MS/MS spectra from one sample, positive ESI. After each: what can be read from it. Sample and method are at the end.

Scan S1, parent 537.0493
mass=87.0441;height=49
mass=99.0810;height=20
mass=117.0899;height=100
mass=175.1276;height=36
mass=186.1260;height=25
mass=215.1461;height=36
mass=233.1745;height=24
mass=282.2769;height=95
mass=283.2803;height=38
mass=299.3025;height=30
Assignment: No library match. No confident formula. Fragments with one fitting formula: 99.0810 C6H11O+, 87.0441 C4H7O2+. tR 8.6 min.

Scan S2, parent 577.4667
mass=86.0586;height=7
mass=117.0904;height=8 = C6H13O2+
mass=133.1051;height=5
mass=283.1752;height=5 = C12H27O7+
mass=339.3264;height=100 = C22H43O2+
mass=340.3291;height=23
mass=557.4562;height=11
mass=559.4822;height=12
mass=560.4745;height=6
mass=575.4137;height=5
Assignment: C32H65O8+; most likely C32H64O8 as [M+H]+. No structure assigned. tR 8.6 min.
Structure candidates for C32H64O8 [M+H]+, most likely first: CCCCCCCCCCCCCCCCCC(=O)OCCCCOCCOCCOCCOCCOCCO, p=19%; CCCCCCCCCCCCCCCCCCCC(=O)OCCOCCOCCOCCOCCOCCO (in silico), p=13%; CCCCCCCCC=CCCCCCCCCOCCOCCOCCOCCOCCOCCOCCO, p=3%; other, p=65%

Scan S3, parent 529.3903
mass=108.0854;height=13
mass=117.0911;height=100 = C6H13O2+
mass=146.1138;height=11
mass=166.1282;height=11
mass=175.1328;height=66 = C9H19O3+
mass=233.1754;height=13 = C12H25O4+
mass=309.2370;height=6
mass=339.3242;height=31 = C22H43O2+
mass=527.3849;height=16
mass=527.4236;height=9
Assignment: Best ion formula, uncertain: C33H53O5+. tR 8.6 min.

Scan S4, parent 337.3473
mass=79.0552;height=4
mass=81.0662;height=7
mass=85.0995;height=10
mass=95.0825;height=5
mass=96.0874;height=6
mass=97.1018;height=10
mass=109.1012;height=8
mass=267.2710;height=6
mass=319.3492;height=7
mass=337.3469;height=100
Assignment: Composition C23H45O+; not identified further. This scan alone may not settle the call. tR 8.7 min.

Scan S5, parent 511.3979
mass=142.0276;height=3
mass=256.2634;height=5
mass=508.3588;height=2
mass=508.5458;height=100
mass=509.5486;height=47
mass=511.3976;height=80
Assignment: Best ion formula, uncertain: C28H56NaO6+. This scan alone may not settle the call. Some main peaks are unassigned, so the spectrum may be mixed. tR 8.7 min.

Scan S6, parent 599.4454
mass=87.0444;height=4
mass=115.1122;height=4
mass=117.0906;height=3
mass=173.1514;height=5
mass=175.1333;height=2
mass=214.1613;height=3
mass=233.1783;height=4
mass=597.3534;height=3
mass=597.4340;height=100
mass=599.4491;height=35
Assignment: Best ion formula, uncertain: C32H64NaO8+. Another ion of the same compound would help confirm this. tR 8.7 min.

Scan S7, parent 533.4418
mass=87.0432;height=9 = C4H7O2+
mass=117.0909;height=51 = C6H13O2+
mass=146.1127;height=10
mass=175.1365;height=12
mass=227.2021;height=29
mass=228.2058;height=9
mass=282.2786;height=11
mass=339.3240;height=100 = C22H43O2+
mass=340.3297;height=31
mass=533.4465;height=11
Assignment: C30H61O7+; most likely C30H60O7 as [M+H]+. No structure assigned. This scan alone may not settle the call. tR 8.7 min.
Structure candidates for C30H60O7 [M+H]+, most likely first: CCCCCCCCCCCCCCCCCCCC(=O)OCCOCCOCCOCCOCCO (in silico), p=16%; other, p=84%

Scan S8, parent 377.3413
mass=112.0478;height=2
mass=124.0519;height=17 = C7H8O2+•
mass=125.0552;height=3
mass=137.0623;height=2
mass=166.0994;height=3 = C10H14O2+•
mass=171.1399;height=2
mass=222.1623;height=2 = C14H22O2+•
mass=227.1976;height=2
mass=246.3125;height=2
mass=377.3411;height=100 = precursor
Assignment: C25H45O2+; most likely C25H44O2 as [M+H]+. No structure assigned. tR 8.7 min.
Structure candidates for C25H44O2 [M+H]+, most likely first: 5-Nonadecylresorcinol, CCCCCCCCCCCCCCCCCCCc1cc(O)cc(O)c1, p=38%; 2-(5-pentyltetradecyl)benzene-1,3-diol, CCCCCCCCCC(CCCCC)CCCCc1c(O)cccc1O, p=6%; 2-decyl-5-nonylbenzene-1,3-diol, CCCCCCCCCCc1c(O)cc(CCCCCCCCC)cc1O, p=4%; 2-(2-methylpropyl)-5-pentadecylbenzene-1,3-diol, CCCCCCCCCCCCCCCc1cc(O)c(CC(C)C)c(O)c1, p=4%; other, p=48%

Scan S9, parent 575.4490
mass=117.0917;height=7 = C6H13O2+
mass=171.1400;height=20
mass=199.1699;height=98 = C12H23O2+
mass=200.1716;height=10
mass=227.2004;height=100 = C14H27O2+
mass=228.2045;height=10
mass=255.2300;height=10 = C16H31O2+
mass=557.4540;height=9
mass=559.4707;height=6
mass=573.3652;height=6
Assignment: Best ion formula, uncertain: C32H63O8+. This scan alone may not settle the call. tR 8.7 min.
Structure candidates for C32H62O8 [M+H]+, most likely first: CCCCCCCCCCCC(=O)OCCOCCOCCOCCOCCOC(=O)CCCCCCCCC, p=11%; other, p=89%

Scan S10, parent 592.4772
mass=117.0896;height=60
mass=171.1370;height=28 = C10H19O2+
mass=175.1350;height=31 = C12H17N+•
mass=199.1687;height=88 = C12H23O2+
mass=227.2013;height=100 = C14H27O2+
mass=228.2042;height=26
mass=255.2296;height=28
mass=310.3086;height=18 = C20H40NO+
mass=311.2967;height=24
mass=592.4783;height=70 = precursor
Assignment: Best ion formula, uncertain: C32H66NO8+. This scan alone may not settle the call. tR 8.7 min.

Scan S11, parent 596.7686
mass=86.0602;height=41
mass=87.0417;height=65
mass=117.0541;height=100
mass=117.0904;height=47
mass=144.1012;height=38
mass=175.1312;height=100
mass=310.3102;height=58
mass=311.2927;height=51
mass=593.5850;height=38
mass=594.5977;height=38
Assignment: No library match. No confident formula. Fragments with one fitting formula: 117.0541 C5H9O3+, 86.0602 C4H8NO+. tR 8.7 min.

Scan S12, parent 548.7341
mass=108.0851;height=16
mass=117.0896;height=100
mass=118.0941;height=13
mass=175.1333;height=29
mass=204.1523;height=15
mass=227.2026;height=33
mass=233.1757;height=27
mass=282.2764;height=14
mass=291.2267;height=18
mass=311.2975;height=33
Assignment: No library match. No confident formula. tR 8.8 min.

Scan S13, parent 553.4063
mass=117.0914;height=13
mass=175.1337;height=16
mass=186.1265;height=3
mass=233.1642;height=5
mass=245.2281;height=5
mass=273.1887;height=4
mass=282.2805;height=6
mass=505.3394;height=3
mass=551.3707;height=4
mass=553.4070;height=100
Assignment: Best ion formula, uncertain: C30H58NaO7+. Another ion of the same compound would help confirm this. tR 8.8 min.

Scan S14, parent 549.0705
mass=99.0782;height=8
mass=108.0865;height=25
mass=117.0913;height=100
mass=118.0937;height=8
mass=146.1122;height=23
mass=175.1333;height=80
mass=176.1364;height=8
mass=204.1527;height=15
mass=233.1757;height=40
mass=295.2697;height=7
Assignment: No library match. No confident formula. Fragments with one fitting formula: 117.0913 C6H13O2+. tR 8.8 min.

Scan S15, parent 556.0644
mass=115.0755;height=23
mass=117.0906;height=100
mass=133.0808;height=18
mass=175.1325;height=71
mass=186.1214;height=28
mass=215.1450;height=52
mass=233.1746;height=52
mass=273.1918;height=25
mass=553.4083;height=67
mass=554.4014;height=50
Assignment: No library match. No confident formula. Fragments with one fitting formula: 115.0755 C6H11O2+. tR 8.8 min.

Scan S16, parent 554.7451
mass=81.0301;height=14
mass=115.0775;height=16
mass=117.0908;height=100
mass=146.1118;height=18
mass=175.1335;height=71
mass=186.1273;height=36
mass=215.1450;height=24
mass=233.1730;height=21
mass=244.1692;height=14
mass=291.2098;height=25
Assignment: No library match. No confident formula. tR 8.8 min.

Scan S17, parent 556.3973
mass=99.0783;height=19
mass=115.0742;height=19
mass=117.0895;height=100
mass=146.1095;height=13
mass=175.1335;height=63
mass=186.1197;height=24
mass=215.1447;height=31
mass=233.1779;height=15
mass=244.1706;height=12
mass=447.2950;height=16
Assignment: Best ion formula, uncertain: C34H54NO5+. This scan alone may not settle the call. tR 8.8 min.

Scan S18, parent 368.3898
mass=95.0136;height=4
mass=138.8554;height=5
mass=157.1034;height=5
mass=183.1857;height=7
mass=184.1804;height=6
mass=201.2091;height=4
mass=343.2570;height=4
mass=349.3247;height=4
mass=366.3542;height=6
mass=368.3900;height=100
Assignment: Composition C24H50NO+; not identified further. This scan alone may not settle the call. tR 8.8 min.

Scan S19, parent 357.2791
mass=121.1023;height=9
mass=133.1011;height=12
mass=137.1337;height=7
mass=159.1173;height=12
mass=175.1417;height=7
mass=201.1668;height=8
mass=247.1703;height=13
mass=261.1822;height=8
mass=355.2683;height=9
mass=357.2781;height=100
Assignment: Best ion formula, uncertain: C24H37O2+. tR 8.9 min.

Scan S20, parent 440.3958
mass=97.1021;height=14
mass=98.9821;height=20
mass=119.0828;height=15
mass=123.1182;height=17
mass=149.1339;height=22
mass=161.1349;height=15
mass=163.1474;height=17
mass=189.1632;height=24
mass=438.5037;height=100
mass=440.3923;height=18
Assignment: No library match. No confident formula. Fragments with one fitting formula: 163.1474 C12H19+. tR 8.9 min.

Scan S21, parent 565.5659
mass=117.0913;height=36 = C6H13O2+
mass=175.1308;height=43
mass=233.1762;height=9
mass=282.2825;height=55
mass=283.2785;height=11
mass=299.3036;height=27 = C18H39N2O+
mass=309.3349;height=13
mass=310.3080;height=63 = C20H40NO+
mass=311.3189;height=15
mass=565.5657;height=100 = precursor
Assignment: Likely N-[2-(hexadecanoylamino)ethyl]octadecanamide, CCCCCCCCCCCCCCCCCC(=O)NCCNC(=O)CCCCCCCCCCCCCCC or a close isomer (C36H72N2O2, [M+H]+). tR 8.9 min.
Structure candidates for C36H72N2O2 [M+H]+, most likely first: N-[2-(hexadecanoylamino)ethyl]octadecanamide, CCCCCCCCCCCCCCCCCC(=O)NCCNC(=O)CCCCCCCCCCCCCCC, p=75%; other, p=25%

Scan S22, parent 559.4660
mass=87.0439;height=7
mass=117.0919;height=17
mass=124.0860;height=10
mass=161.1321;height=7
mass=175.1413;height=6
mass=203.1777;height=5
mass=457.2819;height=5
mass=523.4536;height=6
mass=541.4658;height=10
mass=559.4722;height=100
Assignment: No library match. No confident formula. Fragments with one fitting formula: 161.1321 C12H17+, 124.0860 C6H10N3+, 87.0439 C4H7O2+. tR 9.0 min.

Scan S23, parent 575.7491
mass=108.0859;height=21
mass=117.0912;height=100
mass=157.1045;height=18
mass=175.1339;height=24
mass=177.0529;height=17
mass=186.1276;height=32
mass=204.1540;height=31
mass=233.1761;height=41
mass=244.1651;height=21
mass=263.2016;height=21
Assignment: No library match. No confident formula. Fragments with one fitting formula: 117.0912 C6H13O2+. tR 9.0 min.

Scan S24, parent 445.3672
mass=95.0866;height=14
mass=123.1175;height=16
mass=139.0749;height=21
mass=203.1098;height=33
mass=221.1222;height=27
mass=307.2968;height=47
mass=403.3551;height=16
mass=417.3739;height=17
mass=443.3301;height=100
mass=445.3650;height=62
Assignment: Best ion formula, uncertain: C29H49O3+. This scan alone may not settle the call. tR 9.0 min.

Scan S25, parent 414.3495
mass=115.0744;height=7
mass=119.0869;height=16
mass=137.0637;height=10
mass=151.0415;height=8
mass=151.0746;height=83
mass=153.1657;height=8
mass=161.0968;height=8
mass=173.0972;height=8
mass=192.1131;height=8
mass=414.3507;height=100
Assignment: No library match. No confident formula. tR 9.0 min.

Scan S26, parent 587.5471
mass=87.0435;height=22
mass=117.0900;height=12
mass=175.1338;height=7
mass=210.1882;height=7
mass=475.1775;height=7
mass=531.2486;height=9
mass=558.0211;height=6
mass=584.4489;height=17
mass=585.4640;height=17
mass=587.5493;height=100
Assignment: Best ion formula, uncertain: C36H72N2NaO2+. Another ion of the same compound would help confirm this. tR 9.1 min.

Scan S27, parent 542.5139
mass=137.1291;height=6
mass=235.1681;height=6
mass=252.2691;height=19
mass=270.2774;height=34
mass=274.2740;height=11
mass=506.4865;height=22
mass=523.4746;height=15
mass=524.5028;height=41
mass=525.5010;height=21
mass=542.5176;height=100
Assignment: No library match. No confident formula. Losses from the precursor: H2O to 524.5028. tR 9.1 min.

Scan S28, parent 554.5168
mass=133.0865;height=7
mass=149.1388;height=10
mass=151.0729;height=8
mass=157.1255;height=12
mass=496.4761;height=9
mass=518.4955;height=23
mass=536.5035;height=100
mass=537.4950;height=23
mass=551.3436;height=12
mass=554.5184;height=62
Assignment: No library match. Tentative formulas, best first: C34H68NO4+ (score 0.67, explains 31%). Top candidate: [M+H]+ of C34H67NO4. Losses from the precursor: H2O to 536.5035, 2 H2O to 518.4955. Fragments with one fitting formula: 133.0865 C6H13O3+. tR 9.1 min.

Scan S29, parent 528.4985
mass=226.2581;height=8
mass=238.2531;height=19 = C16H32N+
mass=256.2631;height=28 = C16H34NO+
mass=272.2574;height=13 = C16H34NO2+
mass=274.2724;height=6 = C16H36NO2+
mass=492.4783;height=5 = C32H62NO2+
mass=510.4883;height=100 = C32H64NO3+
mass=511.4937;height=23
mass=525.2872;height=5
mass=528.5004;height=80 = precursor
Assignment: A weak lead: Cer 32:0;O3, C32H65NO4, [M+H]+. tR 9.1 min.

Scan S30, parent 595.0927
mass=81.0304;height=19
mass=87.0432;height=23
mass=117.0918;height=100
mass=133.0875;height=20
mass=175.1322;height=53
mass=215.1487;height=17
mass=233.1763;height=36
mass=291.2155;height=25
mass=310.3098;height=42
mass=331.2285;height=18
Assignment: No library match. No confident formula. Fragments with one fitting formula: 117.0918 C6H13O2+, 87.0432 C4H7O2+. tR 9.1 min.

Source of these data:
Source: Homo sapiens
Acquired on: maXis
Study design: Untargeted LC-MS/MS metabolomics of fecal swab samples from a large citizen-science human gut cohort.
Clinical group: healthy
Extract: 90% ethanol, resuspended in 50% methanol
Material: feces
Data set: AmericanGut3K dataset
Accession: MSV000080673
